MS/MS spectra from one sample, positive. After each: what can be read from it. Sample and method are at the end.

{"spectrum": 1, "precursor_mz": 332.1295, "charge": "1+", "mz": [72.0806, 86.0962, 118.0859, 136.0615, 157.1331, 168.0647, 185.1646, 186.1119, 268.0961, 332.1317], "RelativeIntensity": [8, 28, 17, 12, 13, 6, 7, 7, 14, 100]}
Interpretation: By mass alone: 136.0615 C5H6N5+, 118.0859 C5H12NO2+, 86.0962 C5H12N+, 72.0806 C4H10N+. Observed at 0.5 min.

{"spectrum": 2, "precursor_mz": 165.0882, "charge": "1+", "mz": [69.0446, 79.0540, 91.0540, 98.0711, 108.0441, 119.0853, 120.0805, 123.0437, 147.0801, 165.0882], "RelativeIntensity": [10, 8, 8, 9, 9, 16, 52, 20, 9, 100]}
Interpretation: By mass alone: 120.0805 C8H10N+, 108.0441 C6H6NO+, 98.0711 C4H8N3+, 91.0540 C7H7+. Observed at 0.6 min.

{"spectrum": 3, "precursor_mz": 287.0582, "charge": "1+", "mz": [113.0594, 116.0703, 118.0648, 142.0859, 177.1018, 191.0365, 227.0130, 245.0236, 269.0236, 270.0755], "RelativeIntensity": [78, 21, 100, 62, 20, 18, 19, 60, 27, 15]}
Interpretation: By mass alone: 118.0648 C8H8N+, 113.0594 C6H9O2+. Formula candidates: C15H12ClN2O2+, score 0.24. Observed at 1.5 min.

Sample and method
Mass spectrometer: Q Exactive
This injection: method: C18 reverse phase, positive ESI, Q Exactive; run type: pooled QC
Project: Chemical and Genetic Fungal Diversity
MassIVE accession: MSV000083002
